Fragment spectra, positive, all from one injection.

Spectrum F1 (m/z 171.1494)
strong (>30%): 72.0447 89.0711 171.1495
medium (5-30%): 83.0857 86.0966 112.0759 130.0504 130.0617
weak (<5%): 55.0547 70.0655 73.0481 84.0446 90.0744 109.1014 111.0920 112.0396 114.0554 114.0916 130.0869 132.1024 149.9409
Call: Ion C9H19N2O+, likely [M+H]+ of C9H18N2O; structure open. Estimated probability 0.90. RT 6.0 min.
Fragment ions: 171.1495 = C9H19N2O+ (precursor); 112.0759 = C6H10NO+ (C3H9N lost); 89.0711 = C3H9N2O+ (C6H10 lost); 86.0966 = C5H12N+ (C4H7NO lost); 84.0446 = C4H6NO+ (C5H13N lost); 83.0857 = C6H11+ (C3H8N2O lost); 72.0447 = C3H6NO+ (C6H13N lost); 55.0547 = C4H7+ (C5H12N2O lost)
Ranked candidates for C9H18N2O [M+H]+: 3-Cyclohexyl-1,1-dimethylurea, CN(C)C(=O)NC1CCCCC1 45%; something else 55%

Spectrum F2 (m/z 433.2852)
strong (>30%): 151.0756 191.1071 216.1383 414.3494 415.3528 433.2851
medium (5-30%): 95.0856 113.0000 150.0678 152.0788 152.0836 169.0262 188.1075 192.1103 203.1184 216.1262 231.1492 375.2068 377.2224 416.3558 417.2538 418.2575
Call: Composition C28H37N2O2+; not identified further. A better scan would help confirm this. Estimated probability 0.93. RT 5.8 min.
Fragment ions: 433.2851 = C28H37N2O2+ (precursor); 417.2538 = C27H33N2O2+ (CH4 lost); 377.2224 = C24H29N2O2+ (C4H8 lost); 375.2068 = C24H27N2O2+ (C4H10 lost); 231.1492 = C14H19N2O+; 216.1383 = C14H18NO+; 203.1184 = C12H15N2O+; 191.1071 = C12H15O2+; 188.1075 = C12H14NO+; 151.0756 = C9H11O2+; 150.0678 = C9H10O2+•; 95.0856 = C7H11+

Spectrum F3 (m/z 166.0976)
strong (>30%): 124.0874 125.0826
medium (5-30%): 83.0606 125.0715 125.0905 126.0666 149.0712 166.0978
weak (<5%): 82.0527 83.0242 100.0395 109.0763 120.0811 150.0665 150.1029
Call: Ion C8H12N3O+, likely [M+H]+ of C8H11N3O; structure open. Estimated probability 0.89. RT 5.9 min.
Fragment ions: 166.0978 = C8H12N3O+ (precursor); 149.0712 = C8H9N2O+ (NH3 lost); 126.0666 = C5H8N3O+ (C3H4 lost); 125.0715 = C6H9N2O+ (C2H3N lost); 124.0874 = C6H10N3+ (C2H2O lost); 83.0606 = C4H7N2+ (C4H5NO lost)
Ranked candidates for C8H11N3O [M+H]+: N-(2,5-dimethylpyrimidin-4-yl)acetamide, CC(=O)Nc1nc(C)ncc1C (in silico) 9%; CC(=O)Nc1cnc(C)nc1C (in silico) 4%; CC(=O)Nc1nc(C)cnc1C (in silico) 4%; something else 83%

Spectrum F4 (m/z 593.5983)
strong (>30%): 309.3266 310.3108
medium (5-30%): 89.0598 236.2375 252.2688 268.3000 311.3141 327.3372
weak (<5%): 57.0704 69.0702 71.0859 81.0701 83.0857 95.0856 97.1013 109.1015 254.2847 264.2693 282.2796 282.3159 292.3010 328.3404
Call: [M+H]+ of C38H76N2O2; probably CCCCCCCCCCCCCCCCCC(=O)NCCNC(=O)CCCCCCCCCCCCCCCCC or a near isomer. Estimated probability 0.72. RT 6.0 min.
Fragment ions: 327.3372 = C20H43N2O+; 310.3108 = C20H40NO+; 309.3266 = C20H41N2+; 282.2796 = C18H36NO+; 268.3000 = C18H38N+; 252.2688 = C17H34N+; 236.2375 = C16H30N+; 97.1013 = C7H13+; 95.0856 = C7H11+; 81.0701 = C6H9+
Ranked candidates for C38H76N2O2 [M+H]+: CCCCCCCCCCCCCCCCCC(=O)NCCNC(=O)CCCCCCCCCCCCCCCCC 72%; something else 28%

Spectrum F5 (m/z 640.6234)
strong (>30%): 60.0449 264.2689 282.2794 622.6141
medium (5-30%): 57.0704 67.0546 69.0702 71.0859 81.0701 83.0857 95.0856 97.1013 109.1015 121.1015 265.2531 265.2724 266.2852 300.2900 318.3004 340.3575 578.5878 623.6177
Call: Tentatively the lipid Cer 40:0;O3 (C40H81NO4, [M+H]+). Estimated probability 0.51. RT 5.8 min.
Fragment ions: 622.6141 = C40H80NO3+ (H2O lost); 578.5878 = C38H76NO2+ (C2H6O2 lost); 340.3575 = C22H46NO+; 318.3004 = C18H40NO3+; 300.2900 = C18H38NO2+; 282.2794 = C18H36NO+; 266.2852 = C18H36N+; 265.2531 = C18H33O+; 264.2689 = C18H34N+; 121.1015 = C9H13+; 109.1015 = C8H13+; 97.1013 = C7H13+; 95.0856 = C7H11+; 83.0857 = C6H11+; 81.0701 = C6H9+; 71.0859 = C5H11+; 69.0702 = C5H9+; 67.0546 = C5H7+; 60.0449 = C2H6NO+; 57.0704 = C4H9+

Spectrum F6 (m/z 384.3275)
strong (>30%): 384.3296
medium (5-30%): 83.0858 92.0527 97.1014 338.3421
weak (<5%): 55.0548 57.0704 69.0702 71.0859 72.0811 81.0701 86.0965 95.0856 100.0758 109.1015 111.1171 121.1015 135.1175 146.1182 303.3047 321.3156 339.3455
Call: By mass alone: 146.1182 C7H16NO2+, 135.1175 C10H15+, 121.1015 C9H13+, 111.1171 C8H15+, 109.1015 C8H13+, 100.0758 C5H10NO+, 97.1014 C7H13+, 95.0856 C7H11+, 86.0965 C5H12N+, 83.0858 C6H11+, 81.0701 C6H9+, 72.0811 C4H10N+, 71.0859 C5H11+, 69.0702 C5H9+, 57.0704 C4H9+, 55.0548 C4H7+. Possible markers: 86.0965 (leucine or isoleucine immonium). Formula: undetermined. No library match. RT 5.9 min.

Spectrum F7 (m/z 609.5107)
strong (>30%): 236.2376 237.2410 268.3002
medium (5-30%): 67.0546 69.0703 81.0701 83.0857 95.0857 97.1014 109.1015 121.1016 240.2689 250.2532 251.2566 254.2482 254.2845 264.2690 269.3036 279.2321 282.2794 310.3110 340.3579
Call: Tentative composition C37H69O6+. This ion alone may not settle the call. Some main peaks are unassigned, so the spectrum may be mixed. RT 6.1 min.

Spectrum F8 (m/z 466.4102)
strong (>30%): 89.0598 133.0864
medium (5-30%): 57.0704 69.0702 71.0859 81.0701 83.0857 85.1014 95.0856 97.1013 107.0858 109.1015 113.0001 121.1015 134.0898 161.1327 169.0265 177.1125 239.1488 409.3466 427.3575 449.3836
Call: [M+NH4]+ of C25H52O6; a weak lead is CCCCCCCCCCCCCCCOCCOCCOCCOCCOCCO or something close to it. Estimated probability 0.51. RT 5.8 min.
Fragment ions: 449.3836 = C25H53O6+ (NH3 lost); 239.1488 = C10H23O6+; 161.1327 = C12H17+; 121.1015 = C9H13+; 109.1015 = C8H13+; 107.0858 = C8H11+; 97.1013 = C7H13+; 95.0856 = C7H11+; 85.1014 = C6H13+; 83.0857 = C6H11+; 81.0701 = C6H9+; 71.0859 = C5H11+; 69.0702 = C5H9+; 57.0704 = C4H9+
Ranked candidates for C25H52O6 [M+NH4]+: CCCCCCCCCCCCCCCOCCOCCOCCOCCOCCO 51%; something else 49%

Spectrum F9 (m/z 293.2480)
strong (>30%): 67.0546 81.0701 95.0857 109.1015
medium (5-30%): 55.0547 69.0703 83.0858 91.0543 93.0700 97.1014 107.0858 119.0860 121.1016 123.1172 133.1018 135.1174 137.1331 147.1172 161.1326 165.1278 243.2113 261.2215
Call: Tentatively the lipid FA 18:3 methyl ester (C19H32O2, [M+H]+). Estimated probability 0.83. RT 6.0 min.
Fragment ions: 261.2215 = C18H29O+ (CH4O lost); 243.2113 = C18H27+ (CH6O2 lost); 165.1278 = C11H17O+ (C8H16O lost); 161.1326 = C12H17+ (C7H16O2 lost); 147.1172 = C11H15+ (C8H18O2 lost); 137.1331 = C10H17+ (C9H16O2 lost); 135.1174 = C10H15+ (C9H18O2 lost); 133.1018 = C10H13+ (C9H20O2 lost); 123.1172 = C9H15+ (C10H18O2 lost); 121.1016 = C9H13+ (C10H20O2 lost); 119.0860 = C9H11+ (C10H22O2 lost); 109.1015 = C8H13+ (C11H20O2 lost); 107.0858 = C8H11+ (C11H22O2 lost); 97.1014 = C7H13+ (C12H20O2 lost); 95.0857 = C7H11+ (C12H22O2 lost); 93.0700 = C7H9+; 91.0543 = C7H7+; 83.0858 = C6H11+; 81.0701 = C6H9+; 69.0703 = C5H9+; 67.0546 = C5H7+; 55.0547 = C4H7+

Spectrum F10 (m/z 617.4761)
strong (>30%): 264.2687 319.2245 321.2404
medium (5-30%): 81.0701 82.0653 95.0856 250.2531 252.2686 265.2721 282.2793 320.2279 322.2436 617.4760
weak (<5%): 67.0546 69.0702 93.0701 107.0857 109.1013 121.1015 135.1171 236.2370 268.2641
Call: Tentative composition C36H66NaO6+. A better scan would help confirm this. Some main peaks are unassigned, so the spectrum may be mixed. RT 5.8 min.

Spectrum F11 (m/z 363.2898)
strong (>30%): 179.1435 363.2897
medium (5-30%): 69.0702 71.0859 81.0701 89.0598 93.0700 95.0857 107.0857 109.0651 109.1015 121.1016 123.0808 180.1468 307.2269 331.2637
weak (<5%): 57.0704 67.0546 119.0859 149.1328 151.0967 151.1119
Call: [M+H]+ of C23H38O3; a weak lead is methyl 11-(3,4-dimethyl-5-pentylfuran-2-yl)undec-10-enoate, CCCCCc1oc(C=CCCCCCCCCC(=O)OC)c(C)c1C or something close to it. Estimated probability 0.57. RT 5.9 min.
Fragment ions: 363.2897 = C23H39O3+ (precursor); 331.2637 = C22H35O2+ (CH4O lost); 307.2269 = C19H31O3+ (C4H8 lost); 179.1435 = C12H19O+ (C11H20O2 lost); 151.1119 = C10H15O+; 149.1328 = C11H17+; 123.0808 = C8H11O+; 121.1016 = C9H13+; 119.0859 = C9H11+; 109.1015 = C8H13+; 109.0651 = C7H9O+; 107.0857 = C8H11+; 95.0857 = C7H11+; 93.0700 = C7H9+; 81.0701 = C6H9+; 71.0859 = C5H11+; 69.0702 = C5H9+; 67.0546 = C5H7+; 57.0704 = C4H9+
Ranked candidates for C23H38O3 [M+H]+: methyl 11-(3,4-dimethyl-5-pentylfuran-2-yl)undec-10-enoate, CCCCCc1oc(C=CCCCCCCCCC(=O)OC)c(C)c1C 57%; something else 43%

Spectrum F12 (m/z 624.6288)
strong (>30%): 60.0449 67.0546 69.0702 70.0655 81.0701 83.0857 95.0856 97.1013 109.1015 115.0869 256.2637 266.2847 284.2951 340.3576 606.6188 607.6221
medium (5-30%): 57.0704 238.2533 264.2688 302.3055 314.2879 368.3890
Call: Composition C40H82NO3+; not identified further. Class: Sphingolipids. Estimated probability 1.00. RT 6.0 min.
Fragment ions: 606.6188 = C40H80NO2+ (H2O lost); 368.3890 = C24H50NO+; 340.3576 = C22H46NO+; 302.3055 = C18H40NO2+; 284.2951 = C18H38NO+; 266.2847 = C18H36N+; 264.2688 = C18H34N+; 256.2637 = C16H34NO+; 238.2533 = C16H32N+; 109.1015 = C8H13+; 97.1013 = C7H13+; 95.0856 = C7H11+; 83.0857 = C6H11+; 81.0701 = C6H9+; 70.0655 = C4H8N+; 69.0702 = C5H9+; 67.0546 = C5H7+; 60.0449 = C2H6NO+; 57.0704 = C4H9+

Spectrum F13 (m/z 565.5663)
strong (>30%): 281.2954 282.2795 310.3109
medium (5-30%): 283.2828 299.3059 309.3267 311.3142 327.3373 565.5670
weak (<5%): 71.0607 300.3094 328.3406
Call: [M+H]+ of C36H72N2O2; probably N-[2-(hexadecanoylamino)ethyl]octadecanamide, CCCCCCCCCCCCCCCCCC(=O)NCCNC(=O)CCCCCCCCCCCCCCC or a near isomer. Class: Fatty Acyls. Estimated probability 0.73. RT 6.1 min.
Fragment ions: 565.5670 = C36H73N2O2+ (precursor); 327.3373 = C20H43N2O+; 310.3109 = C20H40NO+; 309.3267 = C20H41N2+; 299.3059 = C18H39N2O+; 282.2795 = C18H36NO+; 281.2954 = C18H37N2+
Ranked candidates for C36H72N2O2 [M+H]+: N-[2-(hexadecanoylamino)ethyl]octadecanamide, CCCCCCCCCCCCCCCCCC(=O)NCCNC(=O)CCCCCCCCCCCCCCC 73%; something else 27%

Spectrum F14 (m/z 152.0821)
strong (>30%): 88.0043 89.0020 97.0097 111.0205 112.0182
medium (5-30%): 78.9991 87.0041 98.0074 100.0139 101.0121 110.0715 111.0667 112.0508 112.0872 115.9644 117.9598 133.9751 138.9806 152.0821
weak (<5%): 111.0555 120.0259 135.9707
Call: Tentative composition C7H10N3O+. A better scan would help confirm this. Some main peaks are unassigned, so the spectrum may be mixed. RT 6.0 min.

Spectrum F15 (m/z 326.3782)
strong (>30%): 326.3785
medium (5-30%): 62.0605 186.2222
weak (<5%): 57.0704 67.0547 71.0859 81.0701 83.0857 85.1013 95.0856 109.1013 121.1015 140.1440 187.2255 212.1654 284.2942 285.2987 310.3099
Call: Composition C22H48N+; not identified further. RT 5.9 min.

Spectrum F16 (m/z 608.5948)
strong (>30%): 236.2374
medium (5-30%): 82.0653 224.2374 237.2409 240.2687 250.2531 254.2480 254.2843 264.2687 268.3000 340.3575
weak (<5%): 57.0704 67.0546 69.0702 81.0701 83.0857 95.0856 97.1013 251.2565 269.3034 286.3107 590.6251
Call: Ion C39H78NO3+, likely [M+H]+ of C39H77NO3; structure open. Estimated probability 0.93. RT 6.0 min.
Fragment ions: 340.3575 = C22H46NO+; 268.3000 = C18H38N+; 264.2687 = C18H34N+; 254.2843 = C17H36N+; 254.2480 = C16H32NO+; 250.2531 = C17H32N+; 240.2687 = C16H34N+; 236.2374 = C16H30N+; 224.2374 = C15H30N+; 82.0653 = C5H8N+; 69.0702 = C5H9+

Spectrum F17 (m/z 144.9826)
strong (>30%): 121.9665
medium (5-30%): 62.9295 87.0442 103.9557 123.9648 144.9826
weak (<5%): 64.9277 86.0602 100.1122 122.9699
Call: Likely inorganic or metal-containing ion. Estimated probability 0.80. RT 5.9 min.

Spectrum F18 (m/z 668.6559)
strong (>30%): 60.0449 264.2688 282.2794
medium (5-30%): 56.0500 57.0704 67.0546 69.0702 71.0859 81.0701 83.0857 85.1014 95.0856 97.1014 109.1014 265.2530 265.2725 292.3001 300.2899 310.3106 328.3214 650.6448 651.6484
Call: Probably Cer 42:0;O3, C42H85NO4, as [M+H]+. Estimated probability 0.73. RT 5.9 min.
Fragment ions: 650.6448 = C42H84NO3+ (H2O lost); 328.3214 = C20H42NO2+; 310.3106 = C20H40NO+; 300.2899 = C18H38NO2+; 292.3001 = C20H38N+; 282.2794 = C18H36NO+; 265.2530 = C18H33O+; 264.2688 = C18H34N+; 109.1014 = C8H13+; 97.1014 = C7H13+; 95.0856 = C7H11+; 85.1014 = C6H13+; 83.0857 = C6H11+; 81.0701 = C6H9+; 71.0859 = C5H11+; 69.0702 = C5H9+; 67.0546 = C5H7+; 60.0449 = C2H6NO+; 57.0704 = C4H9+; 56.0500 = C3H6N+

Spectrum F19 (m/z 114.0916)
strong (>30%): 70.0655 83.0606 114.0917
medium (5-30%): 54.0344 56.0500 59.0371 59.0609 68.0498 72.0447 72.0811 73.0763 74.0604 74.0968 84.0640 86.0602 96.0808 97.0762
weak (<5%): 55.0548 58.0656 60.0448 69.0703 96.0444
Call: Ion C6H12NO+, likely [M+H]+ of C6H11NO; structure open. Estimated probability 0.76. RT 5.9 min.
Fragment ions: 114.0917 = C6H12NO+ (precursor); 96.0808 = C6H10N+ (H2O lost); 86.0602 = C4H8NO+ (C2H4 lost); 74.0604 = C3H8NO+ (C3H4 lost); 72.0811 = C4H10N+ (C2H2O lost); 72.0447 = C3H6NO+ (C3H6 lost); 70.0655 = C4H8N+ (C2H4O lost); 69.0703 = C5H9+ (CH3NO lost); 68.0498 = C4H6N+ (C2H6O lost); 60.0448 = C2H6NO+ (C4H6 lost); 58.0656 = C3H8N+ (C3H4O lost); 56.0500 = C3H6N+ (C3H6O lost); 55.0548 = C4H7+ (C2H5NO lost); 54.0344 = C3H4N+ (C3H8O lost)
Ranked candidates for C6H11NO [M+H]+: Caprolactam, OC1=NCCCCC1 48%; 3-iminohexan-2-one, CCCC(=N)C(C)=O 6%; something else 46%

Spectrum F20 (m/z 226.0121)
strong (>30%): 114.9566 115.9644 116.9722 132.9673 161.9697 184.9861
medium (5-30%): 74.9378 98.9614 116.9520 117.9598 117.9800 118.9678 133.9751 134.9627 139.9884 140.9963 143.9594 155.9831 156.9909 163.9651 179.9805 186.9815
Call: Likely inorganic or metal-containing ion. Estimated probability 0.80. RT 5.9 min.

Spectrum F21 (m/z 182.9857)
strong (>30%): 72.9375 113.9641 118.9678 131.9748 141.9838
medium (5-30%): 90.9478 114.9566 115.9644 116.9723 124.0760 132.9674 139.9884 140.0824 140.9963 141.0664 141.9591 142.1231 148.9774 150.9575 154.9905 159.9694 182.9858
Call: Likely inorganic or metal-containing ion. Estimated probability 0.80. RT 6.0 min.

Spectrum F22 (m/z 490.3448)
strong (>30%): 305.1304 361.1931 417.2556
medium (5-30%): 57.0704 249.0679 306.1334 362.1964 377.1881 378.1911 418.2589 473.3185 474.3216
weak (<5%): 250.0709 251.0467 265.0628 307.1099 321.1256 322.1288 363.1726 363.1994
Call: Tentative composition C29H49NO3P+. A better scan would help confirm this. Estimated probability 0.77. RT 6.0 min.
Fragment ions: 473.3185 = C29H46O3P+ (NH3 lost); 417.2556 = C25H38O3P+ (C4H11N lost); 361.1931 = C21H30O3P+ (C8H19N lost); 305.1304 = C17H22O3P+ (C12H27N lost); 249.0679 = C13H14O3P+; 57.0704 = C4H9+
Ranked candidates for C29H45O3P [M+NH4]+: bis(2,4-ditert-butylphenyl) methyl phosphite, COP(Oc1ccc(C(C)(C)C)cc1C(C)(C)C)Oc1ccc(C(C)(C)C)cc1C(C)(C)C 29%; CC(C)(C)c1ccc(OP(C)(=O)Oc2ccc(C(C)(C)C)cc2C(C)(C)C)c(C(C)(C)C)c1 8%; something else 63%

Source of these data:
Organism or sample type: Mus musculus
Mass spectrometer: Q-Exactive
Run details: material: feces
Study: assorted dataset
